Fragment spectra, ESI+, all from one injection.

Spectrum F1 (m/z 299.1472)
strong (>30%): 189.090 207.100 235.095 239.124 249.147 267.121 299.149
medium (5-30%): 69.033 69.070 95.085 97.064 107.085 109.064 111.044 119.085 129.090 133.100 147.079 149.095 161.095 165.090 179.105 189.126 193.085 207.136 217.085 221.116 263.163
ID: C15H23O6+; most likely C15H22O6 as [M+H]+. No structure assigned. (p = 0.88). Retention time: 7.0 min.
Peak formulas, by exact mass: 299.149: C15H23O6+ (precursor); 267.121: C14H19O5+ (CH4O lost); 235.095: C13H15O4+ (C2H8O2 lost); 221.116: C13H17O3+ (C2H6O3 lost); 217.085: C13H13O3+ (C2H10O3 lost); 207.136: C13H19O2+ (C2H4O4 lost); 207.100: C12H15O3+ (C3H8O3 lost); 193.085: C11H13O3+; 189.126: C13H17O+; 189.090: C12H13O2+; 179.105: C11H15O2+; 165.090: C10H13O2+; 161.095: C11H13O+; 149.095: C10H13O+; 147.079: C10H11O+; 133.100: C10H13+; 129.090: C7H13O2+; 119.085: C9H11+; 111.044: C6H7O2+; 109.064: C7H9O+; 107.085: C8H11+; 97.064: C6H9O+; 95.085: C7H11+; 69.070: C5H9+; 69.033: C4H5O+

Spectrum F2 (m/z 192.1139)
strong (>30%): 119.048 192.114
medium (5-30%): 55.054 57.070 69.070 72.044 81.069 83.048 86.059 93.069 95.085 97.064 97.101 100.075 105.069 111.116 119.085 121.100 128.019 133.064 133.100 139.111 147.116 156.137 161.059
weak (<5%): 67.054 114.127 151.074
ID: Small ions: 156.137 C9H18NO+, 147.116 C11H15+, 139.111 C9H15O+, 133.100 C10H13+, 121.100 C9H13+, 119.085 C9H11+, 111.116 C8H15+, 105.069 C8H9+, 100.075 C5H10NO+, 97.101 C7H13+, 97.064 C6H9O+, 95.085 C7H11+, 93.069 C7H9+, 86.059 C4H8NO+, 83.048 C5H7O+, 81.069 C6H9+, 72.044 C3H6NO+, 69.070 C5H9+, 57.070 C4H9+, 55.054 C4H7+. Retention time: 7.2 min.

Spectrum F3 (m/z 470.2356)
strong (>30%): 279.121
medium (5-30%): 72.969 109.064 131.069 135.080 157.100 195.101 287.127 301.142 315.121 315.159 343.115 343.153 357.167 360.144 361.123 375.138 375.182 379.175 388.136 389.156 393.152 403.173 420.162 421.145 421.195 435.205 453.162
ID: C23H36NO9+; most likely C23H32O9 as [M+NH4]+. No structure assigned. Retention time: 7.3 min.

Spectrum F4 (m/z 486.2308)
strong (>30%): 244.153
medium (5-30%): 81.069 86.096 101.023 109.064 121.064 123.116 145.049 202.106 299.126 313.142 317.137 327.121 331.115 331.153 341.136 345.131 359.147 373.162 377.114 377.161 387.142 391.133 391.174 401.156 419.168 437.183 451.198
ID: Tentative composition C23H36NO10+. (p = 0.82). Retention time: 7.1 min.
Peak formulas, by exact mass: 419.168: C22H27O8+ (CH9NO2 lost); 387.142: C21H23O7+ (C2H13NO3 lost); 373.162: C21H25O6+; 359.147: C20H23O6+; 341.136: C20H21O5+; 244.153: C12H22NO4+; 202.106: C9H16NO4+; 145.049: C6H9O4+; 123.116: C9H15+; 121.064: C8H9O+; 109.064: C7H9O+; 101.023: C4H5O3+; 81.069: C6H9+

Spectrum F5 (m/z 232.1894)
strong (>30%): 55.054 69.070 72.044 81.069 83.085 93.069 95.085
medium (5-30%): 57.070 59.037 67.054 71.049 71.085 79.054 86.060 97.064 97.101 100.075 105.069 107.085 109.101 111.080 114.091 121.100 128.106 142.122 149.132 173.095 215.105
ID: C12H26NO3+; most likely C12H25NO3 as [M+H]+. No structure assigned. (p = 0.80). Retention time: 7.0 min.
Peak formulas, by exact mass: 149.132: C11H17+ (CH9NO3 lost); 142.122: C8H16NO+ (C4H10O2 lost); 128.106: C7H14NO+; 121.100: C9H13+; 114.091: C6H12NO+; 111.080: C7H11O+; 109.101: C8H13+; 107.085: C8H11+; 105.069: C8H9+; 100.075: C5H10NO+; 97.101: C7H13+; 97.064: C6H9O+; 95.085: C7H11+; 93.069: C7H9+; 86.060: C4H8NO+; 83.085: C6H11+; 81.069: C6H9+; 79.054: C6H7+; 72.044: C3H6NO+; 71.085: C5H11+; 71.049: C4H7O+; 69.070: C5H9+; 67.054: C5H7+; 57.070: C4H9+; 55.054: C4H7+

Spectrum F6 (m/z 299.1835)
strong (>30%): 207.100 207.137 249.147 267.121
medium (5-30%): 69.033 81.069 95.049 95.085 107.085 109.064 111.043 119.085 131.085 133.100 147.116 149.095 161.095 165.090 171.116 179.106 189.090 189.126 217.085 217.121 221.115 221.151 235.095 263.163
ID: C16H27O5+; most likely C16H26O5 as [M+H]+. No structure assigned. (p = 0.75). Retention time: 7.0 min.
Peak formulas, by exact mass: 263.163: C16H23O3+ (2 H2O lost); 249.147: C15H21O3+ (CH6O2 lost); 221.151: C14H21O2+ (C2H6O3 lost); 221.115: C13H17O3+ (C3H10O2 lost); 217.121: C14H17O2+ (C2H10O3 lost); 207.137: C13H19O2+ (C3H8O3 lost); 189.126: C13H17O+; 179.106: C11H15O2+; 171.116: C13H15+; 165.090: C10H13O2+; 161.095: C11H13O+; 149.095: C10H13O+; 147.116: C11H15+; 133.100: C10H13+; 131.085: C10H11+; 119.085: C9H11+; 111.043: C6H7O2+; 109.064: C7H9O+; 107.085: C8H11+; 95.085: C7H11+; 95.049: C6H7O+; 81.069: C6H9+; 69.033: C4H5O+

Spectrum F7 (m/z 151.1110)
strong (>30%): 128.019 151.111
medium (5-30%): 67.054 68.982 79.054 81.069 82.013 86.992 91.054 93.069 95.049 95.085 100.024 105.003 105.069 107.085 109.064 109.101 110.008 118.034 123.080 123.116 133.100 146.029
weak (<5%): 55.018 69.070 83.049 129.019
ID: Ion formula C10H15O+; adduct and structure open. Retention time: 7.2 min.

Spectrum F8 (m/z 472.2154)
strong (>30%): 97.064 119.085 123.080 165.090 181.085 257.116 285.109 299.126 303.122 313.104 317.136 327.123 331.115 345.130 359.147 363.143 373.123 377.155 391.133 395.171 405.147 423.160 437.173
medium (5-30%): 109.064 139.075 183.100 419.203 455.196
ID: Tentative composition C22H34NO10+. Retention time: 7.1 min.

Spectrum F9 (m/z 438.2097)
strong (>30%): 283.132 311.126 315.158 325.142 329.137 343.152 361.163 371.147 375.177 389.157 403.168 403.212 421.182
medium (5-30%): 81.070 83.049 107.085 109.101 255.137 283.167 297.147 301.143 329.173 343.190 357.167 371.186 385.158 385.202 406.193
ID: C22H32NO8+; most likely C22H28O8 as [M+NH4]+. No structure assigned. (p = 0.95). Retention time: 7.0 min.
Peak formulas, by exact mass: 421.182: C22H29O8+ (NH3 lost); 389.157: C21H25O7+ (CH7NO lost); 375.177: C21H27O6+ (CH5NO2 lost); 371.147: C21H23O6+ (CH9NO2 lost); 361.163: C20H25O6+ (C2H7NO2 lost); 357.167: C21H25O5+ (CH7NO3 lost); 343.152: C20H23O5+ (C2H9NO3 lost); 329.173: C20H25O4+; 329.137: C19H21O5+; 325.142: C20H21O4+; 315.158: C19H23O4+; 311.126: C19H19O4+; 297.147: C19H21O3+; 283.167: C19H23O2+; 255.137: C17H19O2+; 109.101: C8H13+; 107.085: C8H11+; 83.049: C5H7O+; 81.070: C6H9+

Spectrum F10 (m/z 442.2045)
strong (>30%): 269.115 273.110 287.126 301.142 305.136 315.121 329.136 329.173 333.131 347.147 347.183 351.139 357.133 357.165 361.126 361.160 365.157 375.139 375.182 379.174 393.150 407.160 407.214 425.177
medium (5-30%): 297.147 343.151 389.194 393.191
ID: C21H32NO9+; most likely C21H28O9 as [M+NH4]+. No structure assigned. (p = 0.94). Retention time: 7.1 min.
Peak formulas, by exact mass: 365.157: C19H25O7+ (C2H7NO2 lost); 361.126: C19H21O7+ (C2H11NO2 lost); 347.183: C20H27O5+ (CH5NO4 lost); 347.147: C19H23O6+ (C2H9NO3 lost); 343.151: C20H23O5+ (CH9NO4 lost); 333.131: C18H21O6+; 329.173: C20H25O4+; 329.136: C19H21O5+; 315.121: C18H19O5+; 305.136: C17H21O5+; 301.142: C18H21O4+; 297.147: C19H21O3+

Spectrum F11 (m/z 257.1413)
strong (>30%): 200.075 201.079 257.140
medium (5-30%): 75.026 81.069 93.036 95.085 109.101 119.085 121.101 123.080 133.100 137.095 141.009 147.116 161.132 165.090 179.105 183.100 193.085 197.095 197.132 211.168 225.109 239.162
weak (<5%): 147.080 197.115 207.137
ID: Losses from the precursor: C4H8 to 201.079. Small ions: 161.132 C12H17+, 147.116 C11H15+, 137.095 C9H13O+, 133.100 C10H13+, 123.080 C8H11O+, 121.101 C9H13+, 119.085 C9H11+, 109.101 C8H13+, 95.085 C7H11+, 81.069 C6H9+. Retention time: 7.2 min.

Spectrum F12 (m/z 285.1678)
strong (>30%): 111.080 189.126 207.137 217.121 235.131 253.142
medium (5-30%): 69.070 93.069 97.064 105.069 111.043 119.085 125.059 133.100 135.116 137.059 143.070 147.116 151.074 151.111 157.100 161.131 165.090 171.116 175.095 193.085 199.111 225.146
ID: Tentatively the lipid FA 14:3;O3 methyl ester (C15H24O5, [M+H]+). (p = 0.53). Retention time: 7.2 min.
Peak formulas, by exact mass: 253.142: C14H21O4+ (CH4O lost); 235.131: C14H19O3+ (CH6O2 lost); 217.121: C14H17O2+ (CH8O3 lost); 207.137: C13H19O2+ (C2H6O3 lost); 199.111: C14H15O+ (CH10O4 lost); 189.126: C13H17O+ (C2H8O4 lost); 175.095: C8H15O4+; 171.116: C13H15+; 165.090: C10H13O2+; 161.131: C12H17+; 157.100: C12H13+; 151.111: C10H15O+; 151.074: C9H11O2+; 147.116: C11H15+; 143.070: C7H11O3+; 137.059: C8H9O2+; 135.116: C10H15+; 133.100: C10H13+; 125.059: C7H9O2+; 119.085: C9H11+; 111.080: C7H11O+; 111.043: C6H7O2+; 105.069: C8H9+; 97.064: C6H9O+; 93.069: C7H9+; 69.070: C5H9+

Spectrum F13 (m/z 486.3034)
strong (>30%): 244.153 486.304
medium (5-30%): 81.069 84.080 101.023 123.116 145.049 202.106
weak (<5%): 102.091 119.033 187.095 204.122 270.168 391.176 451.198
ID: Tentative composition C25H44NO8+. (p = 0.73). Retention time: 7.1 min.
Ranked candidates for C25H43NO8 [M+H]+: CC(C)OC(=O)CCC(=O)OCCN1C(C)(C)CC(OC(=O)CCC(=O)OC(C)C)CC1(C)C (in silico) 0.11; something else 0.89
Peak formulas, by exact mass: 486.304: C25H44NO8+ (precursor); 270.168: C14H24NO4+; 244.153: C12H22NO4+; 202.106: C9H16NO4+; 187.095: C9H15O4+; 145.049: C6H9O4+; 123.116: C9H15+; 102.091: C5H12NO+; 101.023: C4H5O3+; 84.080: C5H10N+; 81.069: C6H9+

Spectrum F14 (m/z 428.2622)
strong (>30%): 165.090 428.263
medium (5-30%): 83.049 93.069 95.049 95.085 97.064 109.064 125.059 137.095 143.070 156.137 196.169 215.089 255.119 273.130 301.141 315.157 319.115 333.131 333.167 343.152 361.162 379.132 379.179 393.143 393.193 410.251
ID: Tentative composition C22H38NO7+. (p = 0.76). Retention time: 7.1 min.
Peak formulas, by exact mass: 428.263: C22H38NO7+ (precursor); 410.251: C22H36NO6+ (H2O lost); 333.167: C19H25O5+ (C3H13NO2 lost); 315.157: C19H23O4+; 215.089: C10H15O5+; 196.169: C12H22NO+; 165.090: C10H13O2+; 156.137: C9H18NO+; 143.070: C7H11O3+; 137.095: C9H13O+; 125.059: C7H9O2+; 109.064: C7H9O+; 97.064: C6H9O+; 95.085: C7H11+; 95.049: C6H7O+; 93.069: C7H9+; 83.049: C5H7O+

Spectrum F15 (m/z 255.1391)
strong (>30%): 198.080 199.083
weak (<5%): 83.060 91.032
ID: Tentative composition C14H21O4+. The selected precursor is its M+2 isotope peak. Retention time: 7.2 min.

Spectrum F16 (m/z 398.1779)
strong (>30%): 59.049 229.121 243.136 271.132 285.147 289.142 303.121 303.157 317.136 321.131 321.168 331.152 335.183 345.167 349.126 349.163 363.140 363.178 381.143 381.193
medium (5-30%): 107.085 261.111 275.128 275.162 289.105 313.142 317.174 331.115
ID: C19H28NO8+; most likely C19H24O8 as [M+NH4]+. No structure assigned. (p = 0.94). Retention time: 7.2 min.
Peak formulas, by exact mass: 349.126: C18H21O7+ (CH7NO lost); 331.115: C18H19O6+ (CH9NO2 lost); 321.168: C18H25O5+ (CH3NO3 lost); 321.131: C17H21O6+ (C2H7NO2 lost); 317.136: C18H21O5+ (CH7NO3 lost); 303.157: C18H23O4+ (CH5NO4 lost); 303.121: C17H19O5+ (C2H9NO3 lost); 289.142: C17H21O4+; 289.105: C16H17O5+; 285.147: C18H21O3+; 275.162: C17H23O3+; 271.132: C17H19O3+; 261.111: C15H17O4+; 243.136: C16H19O2+; 229.121: C15H17O2+; 107.085: C8H11+; 59.049: C3H7O+

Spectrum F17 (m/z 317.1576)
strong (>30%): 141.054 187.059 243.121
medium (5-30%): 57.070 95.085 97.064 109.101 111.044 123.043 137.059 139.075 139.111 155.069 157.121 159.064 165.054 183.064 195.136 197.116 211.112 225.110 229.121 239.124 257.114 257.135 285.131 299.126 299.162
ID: C15H25O7+; most likely C15H24O7 as [M+H]+. No structure assigned. (p = 0.88). Retention time: 7.2 min.
Peak formulas, by exact mass: 285.131: C14H21O6+ (CH4O lost); 243.121: C12H19O5+ (C3H6O2 lost); 225.110: C12H17O4+ (C3H8O3 lost); 197.116: C11H17O3+; 195.136: C12H19O2+; 187.059: C8H11O5+; 183.064: C9H11O4+; 165.054: C9H9O3+; 159.064: C7H11O4+; 157.121: C9H17O2+; 155.069: C8H11O3+; 141.054: C7H9O3+; 139.111: C9H15O+; 139.075: C8H11O2+; 137.059: C8H9O2+; 123.043: C7H7O2+; 111.044: C6H7O2+; 109.101: C8H13+; 97.064: C6H9O+; 95.085: C7H11+; 57.070: C4H9+

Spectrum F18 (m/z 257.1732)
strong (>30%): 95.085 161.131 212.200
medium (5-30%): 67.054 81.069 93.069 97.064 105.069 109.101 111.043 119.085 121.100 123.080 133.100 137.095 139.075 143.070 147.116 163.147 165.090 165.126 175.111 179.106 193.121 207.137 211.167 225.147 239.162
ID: C14H25O4+; most likely C14H24O4 as [M+H]+. No structure assigned. (p = 0.94). Retention time: 7.1 min.
Peak formulas, by exact mass: 239.162: C14H23O3+ (H2O lost); 225.147: C13H21O3+ (CH4O lost); 211.167: C13H23O2+ (CH2O2 lost); 207.137: C13H19O2+ (CH6O2 lost); 193.121: C12H17O2+ (C2H8O2 lost); 179.106: C11H15O2+ (C3H10O2 lost); 175.111: C12H15O+ (C2H10O3 lost); 165.126: C11H17O+ (C3H8O3 lost); 163.147: C12H19+ (C2H6O4 lost); 161.131: C12H17+ (C2H8O4 lost); 147.116: C11H15+; 143.070: C7H11O3+; 139.075: C8H11O2+; 137.095: C9H13O+; 133.100: C10H13+; 123.080: C8H11O+; 121.100: C9H13+; 119.085: C9H11+; 111.043: C6H7O2+; 109.101: C8H13+; 105.069: C8H9+; 97.064: C6H9O+; 95.085: C7H11+; 93.069: C7H9+; 81.069: C6H9+; 67.054: C5H7+

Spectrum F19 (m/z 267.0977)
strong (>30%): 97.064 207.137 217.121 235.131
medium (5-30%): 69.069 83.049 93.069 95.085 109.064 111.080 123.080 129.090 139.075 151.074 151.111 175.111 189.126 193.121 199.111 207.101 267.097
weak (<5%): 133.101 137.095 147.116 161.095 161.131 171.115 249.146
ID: Small ions: 151.074 C9H11O2+, 139.075 C8H11O2+, 129.090 C7H13O2+, 123.080 C8H11O+, 111.080 C7H11O+, 109.064 C7H9O+, 97.064 C6H9O+, 95.085 C7H11+, 93.069 C7H9+, 83.049 C5H7O+, 69.069 C5H9+. Retention time: 7.3 min.

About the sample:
Source given for the study: environmental samples
Extract: PPL solid-phase extraction
Method: laboratory 30
Material: marine dissolved organic matter, PPL extract
Dataset: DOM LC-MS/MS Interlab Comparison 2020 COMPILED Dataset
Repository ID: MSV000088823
